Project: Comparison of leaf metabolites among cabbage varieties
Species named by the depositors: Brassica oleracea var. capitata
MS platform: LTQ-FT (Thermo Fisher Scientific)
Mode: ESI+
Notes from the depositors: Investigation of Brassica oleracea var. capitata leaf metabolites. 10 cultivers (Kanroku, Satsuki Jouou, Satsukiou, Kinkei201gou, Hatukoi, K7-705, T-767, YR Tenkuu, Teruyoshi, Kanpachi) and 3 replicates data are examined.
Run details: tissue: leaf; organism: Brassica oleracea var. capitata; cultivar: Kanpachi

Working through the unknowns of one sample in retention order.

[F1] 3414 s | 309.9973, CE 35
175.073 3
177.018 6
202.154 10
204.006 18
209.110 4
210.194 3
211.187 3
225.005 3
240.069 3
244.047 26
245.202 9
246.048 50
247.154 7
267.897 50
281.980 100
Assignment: Reads as inorganic or metal-containing ion. A better scan would help confirm this. Estimated probability 0.78.

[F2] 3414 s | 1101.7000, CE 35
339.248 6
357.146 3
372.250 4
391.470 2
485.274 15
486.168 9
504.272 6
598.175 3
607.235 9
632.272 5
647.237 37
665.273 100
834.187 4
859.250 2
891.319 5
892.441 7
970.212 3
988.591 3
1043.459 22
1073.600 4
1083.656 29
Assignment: [M+H]+ of C60H92N8O11; a weak lead is Aureobasidin A, CCC(C)C1NC(=O)C2CCCN2C(=O)C(Cc2ccccc2)N(C)C(=O)C(Cc2ccccc2)NC(=O)C(C(C)C)N(C)C(=O)C(C(C)CC)OC(=O)C(C(C)(C)O)N(C)C(=O)C(CC(C)C)NC(=O)C(C(C)C)N(C)C1=O or something close to it. A better scan would help confirm this. Estimated probability 0.52.
Candidates for C60H92N8O11 [M+H]+, with the chance of each: Aureobasidin A, CCC(C)C1NC(=O)C2CCCN2C(=O)C(Cc2ccccc2)N(C)C(=O)C(Cc2ccccc2)NC(=O)C(C(C)C)N(C)C(=O)C(C(C)CC)OC(=O)C(C(C)(C)O)N(C)C(=O)C(CC(C)C)NC(=O)C(C(C)C)N(C)C1=O 52%; CCC(C)C1OC(=O)C(C(C)(C)O)N(C)C(=O)C(CC(C)C)NC(=O)C(C(C)C)N(C)C(=O)C(CC(C)C)NC(=O)C2CCCN2C(=O)C(Cc2ccccc2)N(C)C(=O)C(Cc2ccccc2)NC(=O)C(C(C)C)N(C)C1=O 9%; CCC(C)C1N=C(O)C2CCCN2C(=O)C(C(O)c2ccccc2)N(C)C(=O)C(Cc2ccccc2)N=C(O)C(C(C)C)N(C)C(=O)C(C(C)CC)OC(=O)C(C(C)C)N(C)C(=O)C(CC(C)C)N=C(O)C(C(C)C)N(C)C1=O 4%; CCC(C)C1NC(=O)C2CCCN2C(=O)C(Cc2ccccc2)N(C)C(=O)C(Cc2ccccc2)NC(=O)C(C(C)C)N(C)C(=O)C(C(C)CC)OC(=O)C(C(O)CC)N(C)C(=O)C(CC(C)C)NC(=O)C(C(C)C)N(C)C1=O 4%; other 31%

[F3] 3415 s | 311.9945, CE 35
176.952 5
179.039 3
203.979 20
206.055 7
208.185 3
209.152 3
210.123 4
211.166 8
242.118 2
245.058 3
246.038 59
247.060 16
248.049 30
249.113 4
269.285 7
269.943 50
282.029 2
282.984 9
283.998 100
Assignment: Reads as inorganic or metal-containing ion. A better scan would help confirm this. Estimated probability 0.78.

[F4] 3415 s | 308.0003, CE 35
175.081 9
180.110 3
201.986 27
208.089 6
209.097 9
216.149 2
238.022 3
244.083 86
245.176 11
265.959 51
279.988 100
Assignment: Reads as inorganic or metal-containing ion. A better scan would help confirm this. Estimated probability 0.78.

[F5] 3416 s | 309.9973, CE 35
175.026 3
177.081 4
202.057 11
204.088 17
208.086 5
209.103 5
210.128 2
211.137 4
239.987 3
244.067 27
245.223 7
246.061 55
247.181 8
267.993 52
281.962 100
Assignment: Reads as inorganic or metal-containing ion. A better scan would help confirm this. Estimated probability 0.78.

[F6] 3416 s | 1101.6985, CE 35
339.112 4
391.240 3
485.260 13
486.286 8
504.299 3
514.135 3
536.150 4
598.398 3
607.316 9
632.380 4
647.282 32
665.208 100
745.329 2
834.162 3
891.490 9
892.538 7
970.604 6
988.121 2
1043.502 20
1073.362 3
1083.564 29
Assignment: [M+H]+ of C60H92N8O11; a weak lead is Aureobasidin A, CCC(C)C1NC(=O)C2CCCN2C(=O)C(Cc2ccccc2)N(C)C(=O)C(Cc2ccccc2)NC(=O)C(C(C)C)N(C)C(=O)C(C(C)CC)OC(=O)C(C(C)(C)O)N(C)C(=O)C(CC(C)C)NC(=O)C(C(C)C)N(C)C1=O or something close to it. A better scan would help confirm this. Estimated probability 0.52.
Candidates for C60H92N8O11 [M+H]+, with the chance of each: Aureobasidin A, CCC(C)C1NC(=O)C2CCCN2C(=O)C(Cc2ccccc2)N(C)C(=O)C(Cc2ccccc2)NC(=O)C(C(C)C)N(C)C(=O)C(C(C)CC)OC(=O)C(C(C)(C)O)N(C)C(=O)C(CC(C)C)NC(=O)C(C(C)C)N(C)C1=O 52%; CCC(C)C1OC(=O)C(C(C)(C)O)N(C)C(=O)C(CC(C)C)NC(=O)C(C(C)C)N(C)C(=O)C(CC(C)C)NC(=O)C2CCCN2C(=O)C(Cc2ccccc2)N(C)C(=O)C(Cc2ccccc2)NC(=O)C(C(C)C)N(C)C1=O 9%; CCC(C)C1N=C(O)C2CCCN2C(=O)C(C(O)c2ccccc2)N(C)C(=O)C(Cc2ccccc2)N=C(O)C(C(C)C)N(C)C(=O)C(C(C)CC)OC(=O)C(C(C)C)N(C)C(=O)C(CC(C)C)N=C(O)C(C(C)C)N(C)C1=O 4%; CCC(C)C1NC(=O)C2CCCN2C(=O)C(Cc2ccccc2)N(C)C(=O)C(Cc2ccccc2)NC(=O)C(C(C)C)N(C)C(=O)C(C(C)CC)OC(=O)C(C(O)CC)N(C)C(=O)C(CC(C)C)NC(=O)C(C(C)C)N(C)C1=O 4%; other 31%

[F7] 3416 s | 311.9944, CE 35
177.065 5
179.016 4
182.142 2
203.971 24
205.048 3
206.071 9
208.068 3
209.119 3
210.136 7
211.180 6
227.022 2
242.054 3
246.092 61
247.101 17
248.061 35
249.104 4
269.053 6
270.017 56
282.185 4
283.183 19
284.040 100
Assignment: Reads as inorganic or metal-containing ion. A better scan would help confirm this. Estimated probability 0.78.

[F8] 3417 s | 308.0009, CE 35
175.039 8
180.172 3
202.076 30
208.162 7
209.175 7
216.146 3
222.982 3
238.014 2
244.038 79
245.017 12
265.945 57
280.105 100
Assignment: Reads as inorganic or metal-containing ion. A better scan would help confirm this. Estimated probability 0.78.
